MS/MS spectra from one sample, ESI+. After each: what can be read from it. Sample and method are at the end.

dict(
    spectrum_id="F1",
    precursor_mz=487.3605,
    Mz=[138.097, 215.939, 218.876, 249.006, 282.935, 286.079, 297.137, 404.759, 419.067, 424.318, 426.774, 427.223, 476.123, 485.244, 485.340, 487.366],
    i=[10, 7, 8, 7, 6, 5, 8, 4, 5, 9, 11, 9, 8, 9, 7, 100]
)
Ion formula probably C25H52NaO7+. This ion alone may not settle the call. Eluted at 415 s.

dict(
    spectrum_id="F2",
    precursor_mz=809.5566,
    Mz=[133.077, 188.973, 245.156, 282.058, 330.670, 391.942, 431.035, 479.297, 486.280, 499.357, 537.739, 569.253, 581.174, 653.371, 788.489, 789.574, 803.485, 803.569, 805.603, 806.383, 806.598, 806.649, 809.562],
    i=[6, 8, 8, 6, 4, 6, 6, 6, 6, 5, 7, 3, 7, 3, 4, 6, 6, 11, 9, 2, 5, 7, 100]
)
Ion formula probably C40H82NaO14+. This ion alone may not settle the call. Eluted at 431 s.

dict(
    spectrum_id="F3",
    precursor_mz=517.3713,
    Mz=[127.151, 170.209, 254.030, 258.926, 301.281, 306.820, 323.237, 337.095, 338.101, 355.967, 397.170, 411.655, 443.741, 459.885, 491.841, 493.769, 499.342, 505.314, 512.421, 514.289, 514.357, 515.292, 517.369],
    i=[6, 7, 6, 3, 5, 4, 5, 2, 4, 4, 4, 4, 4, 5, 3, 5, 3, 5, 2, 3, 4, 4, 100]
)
Composition C26H54NaO8+; not identified further. This ion alone may not settle the call. Eluted at 398 s.

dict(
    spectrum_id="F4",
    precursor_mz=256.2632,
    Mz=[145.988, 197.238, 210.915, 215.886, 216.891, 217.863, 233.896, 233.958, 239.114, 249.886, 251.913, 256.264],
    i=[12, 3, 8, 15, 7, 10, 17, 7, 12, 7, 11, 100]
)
Ion formula probably C16H34NO+. A better scan would help confirm this. Eluted at 425 s.

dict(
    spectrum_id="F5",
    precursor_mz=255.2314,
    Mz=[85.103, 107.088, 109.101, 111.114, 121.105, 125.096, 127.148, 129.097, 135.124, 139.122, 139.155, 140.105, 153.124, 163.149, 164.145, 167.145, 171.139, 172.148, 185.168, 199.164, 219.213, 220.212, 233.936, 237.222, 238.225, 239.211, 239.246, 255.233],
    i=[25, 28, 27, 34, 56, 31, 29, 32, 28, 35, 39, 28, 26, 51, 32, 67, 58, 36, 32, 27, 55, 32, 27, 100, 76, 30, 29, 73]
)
Composition C16H31O2+; not identified further. Some main peaks are unassigned, so the spectrum may be mixed. Eluted at 432 s.

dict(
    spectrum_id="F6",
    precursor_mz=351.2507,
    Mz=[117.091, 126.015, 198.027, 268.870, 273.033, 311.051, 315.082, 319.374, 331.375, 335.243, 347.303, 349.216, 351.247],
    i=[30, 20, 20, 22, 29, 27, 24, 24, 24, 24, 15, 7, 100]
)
Composition C19H36NaO4+; not identified further. This ion alone may not settle the call. Some main peaks are unassigned, so the spectrum may be mixed. Eluted at 401 s.

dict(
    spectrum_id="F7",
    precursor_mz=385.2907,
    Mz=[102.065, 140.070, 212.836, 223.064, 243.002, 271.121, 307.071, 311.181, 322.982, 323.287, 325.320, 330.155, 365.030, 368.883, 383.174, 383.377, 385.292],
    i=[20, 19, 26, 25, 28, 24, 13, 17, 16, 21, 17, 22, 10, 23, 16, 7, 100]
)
Composition C20H42NaO5+; not identified further. This ion alone may not settle the call. Some main peaks are unassigned, so the spectrum may be mixed. Eluted at 400 s.

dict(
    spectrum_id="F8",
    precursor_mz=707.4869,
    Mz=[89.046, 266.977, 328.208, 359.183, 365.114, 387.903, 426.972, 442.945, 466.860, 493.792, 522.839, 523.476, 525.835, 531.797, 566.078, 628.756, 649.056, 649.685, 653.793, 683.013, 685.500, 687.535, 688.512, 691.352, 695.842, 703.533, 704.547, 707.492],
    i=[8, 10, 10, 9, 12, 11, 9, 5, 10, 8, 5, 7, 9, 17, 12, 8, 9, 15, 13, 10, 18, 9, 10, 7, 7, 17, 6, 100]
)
Ion formula probably C35H72NaO12+. This ion alone may not settle the call. Some main peaks are unassigned, so the spectrum may be mixed. Eluted at 409 s.

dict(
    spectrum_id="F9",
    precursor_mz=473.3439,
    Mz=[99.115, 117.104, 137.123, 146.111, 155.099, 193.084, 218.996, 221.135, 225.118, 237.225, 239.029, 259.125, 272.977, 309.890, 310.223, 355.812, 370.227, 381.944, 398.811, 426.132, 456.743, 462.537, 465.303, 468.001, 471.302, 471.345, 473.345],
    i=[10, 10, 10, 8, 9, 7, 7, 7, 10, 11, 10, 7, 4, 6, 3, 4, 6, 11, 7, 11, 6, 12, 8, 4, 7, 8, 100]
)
Ion formula probably C24H50NaO7+. This ion alone may not settle the call. Eluted at 400 s.

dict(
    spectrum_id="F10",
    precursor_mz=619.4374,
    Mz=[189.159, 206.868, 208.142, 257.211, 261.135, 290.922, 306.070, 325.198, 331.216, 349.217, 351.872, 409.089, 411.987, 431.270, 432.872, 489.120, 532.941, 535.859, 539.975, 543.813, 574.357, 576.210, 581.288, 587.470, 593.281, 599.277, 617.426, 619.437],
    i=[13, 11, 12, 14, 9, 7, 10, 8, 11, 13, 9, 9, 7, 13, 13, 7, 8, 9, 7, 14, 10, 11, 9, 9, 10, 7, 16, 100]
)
Ion formula probably C31H64NaO10+. This ion alone may not settle the call. Eluted at 403 s.

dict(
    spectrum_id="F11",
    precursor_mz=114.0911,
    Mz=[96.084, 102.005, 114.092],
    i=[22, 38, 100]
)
Ion formula probably C6H12NO+. Eluted at 417 s.

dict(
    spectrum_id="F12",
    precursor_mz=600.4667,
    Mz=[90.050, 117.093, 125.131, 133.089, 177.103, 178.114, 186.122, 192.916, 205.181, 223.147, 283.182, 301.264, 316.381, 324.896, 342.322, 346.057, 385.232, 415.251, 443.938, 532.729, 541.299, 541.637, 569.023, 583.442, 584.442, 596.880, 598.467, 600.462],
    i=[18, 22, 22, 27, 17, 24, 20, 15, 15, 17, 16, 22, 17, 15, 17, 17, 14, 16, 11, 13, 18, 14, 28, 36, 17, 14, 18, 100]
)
Composition C30H66NO10+; not identified further. A better scan would help confirm this. Eluted at 397 s.

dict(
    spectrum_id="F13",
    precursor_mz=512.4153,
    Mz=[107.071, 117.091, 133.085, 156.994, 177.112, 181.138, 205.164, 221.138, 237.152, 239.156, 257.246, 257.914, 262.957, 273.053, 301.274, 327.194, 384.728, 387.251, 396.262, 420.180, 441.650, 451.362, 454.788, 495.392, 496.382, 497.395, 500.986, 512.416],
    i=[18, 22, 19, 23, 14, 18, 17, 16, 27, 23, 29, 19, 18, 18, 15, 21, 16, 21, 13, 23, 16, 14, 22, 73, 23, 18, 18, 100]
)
Ion formula probably C26H58NO8+. A better scan would help confirm this. Eluted at 398 s.

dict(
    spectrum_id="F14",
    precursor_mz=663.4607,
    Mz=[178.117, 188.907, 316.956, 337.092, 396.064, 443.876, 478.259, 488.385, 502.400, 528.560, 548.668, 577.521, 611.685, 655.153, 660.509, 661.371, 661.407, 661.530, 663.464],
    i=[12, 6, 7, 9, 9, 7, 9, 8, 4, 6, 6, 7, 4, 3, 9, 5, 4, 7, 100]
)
Ion formula probably C33H68NaO11+. This ion alone may not settle the call. Eluted at 410 s.

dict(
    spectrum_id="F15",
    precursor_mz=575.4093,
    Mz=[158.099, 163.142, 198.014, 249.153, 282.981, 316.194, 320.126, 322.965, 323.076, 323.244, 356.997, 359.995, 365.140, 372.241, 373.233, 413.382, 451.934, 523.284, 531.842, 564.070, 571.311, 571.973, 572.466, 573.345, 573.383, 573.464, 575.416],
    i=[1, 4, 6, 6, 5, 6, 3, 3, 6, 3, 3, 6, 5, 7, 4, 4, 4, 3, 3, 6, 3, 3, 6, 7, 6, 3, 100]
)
Ion formula probably C29H60NaO9+. This ion alone may not settle the call. Eluted at 412 s.

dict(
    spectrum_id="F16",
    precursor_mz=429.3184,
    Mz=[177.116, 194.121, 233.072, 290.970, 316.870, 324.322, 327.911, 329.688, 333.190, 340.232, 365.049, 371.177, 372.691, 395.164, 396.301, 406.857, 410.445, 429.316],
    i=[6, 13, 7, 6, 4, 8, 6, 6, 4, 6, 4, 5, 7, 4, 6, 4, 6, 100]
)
Ion formula probably C22H46NaO6+. This ion alone may not settle the call. Eluted at 400 s.

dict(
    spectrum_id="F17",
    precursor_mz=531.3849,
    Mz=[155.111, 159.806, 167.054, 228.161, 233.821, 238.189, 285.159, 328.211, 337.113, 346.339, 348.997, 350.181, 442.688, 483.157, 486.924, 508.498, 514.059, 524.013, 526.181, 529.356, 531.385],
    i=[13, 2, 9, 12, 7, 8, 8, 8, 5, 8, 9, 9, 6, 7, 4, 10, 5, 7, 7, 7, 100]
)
Ion formula probably C27H56NaO8+. This ion alone may not settle the call. Eluted at 413 s.

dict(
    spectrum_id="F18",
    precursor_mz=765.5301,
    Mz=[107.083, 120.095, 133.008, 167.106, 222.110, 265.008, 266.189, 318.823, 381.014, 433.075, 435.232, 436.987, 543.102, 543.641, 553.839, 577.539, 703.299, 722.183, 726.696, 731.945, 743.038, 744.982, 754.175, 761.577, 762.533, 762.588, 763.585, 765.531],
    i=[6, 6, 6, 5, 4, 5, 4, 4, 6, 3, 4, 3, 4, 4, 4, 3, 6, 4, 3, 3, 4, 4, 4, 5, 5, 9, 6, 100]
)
Ion formula probably C38H78NaO13+. This ion alone may not settle the call. Eluted at 433 s.

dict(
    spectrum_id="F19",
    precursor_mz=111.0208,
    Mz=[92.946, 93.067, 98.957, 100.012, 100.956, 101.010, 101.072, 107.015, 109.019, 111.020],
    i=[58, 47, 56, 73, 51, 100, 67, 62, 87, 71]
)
Ion formula probably C2H8O3P+. A better scan would help confirm this. Some main peaks are unassigned, so the spectrum may be mixed. Eluted at 404 s.

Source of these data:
Species: Homo sapiens
Instrument: maXis
Study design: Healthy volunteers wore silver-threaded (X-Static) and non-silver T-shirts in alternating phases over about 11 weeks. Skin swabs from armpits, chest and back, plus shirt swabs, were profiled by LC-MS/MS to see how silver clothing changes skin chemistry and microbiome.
Clinical group: healthy
Time: Week 10
Material: skin swab, chest
Method: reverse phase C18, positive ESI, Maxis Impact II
Dataset: Lululemon clothes study
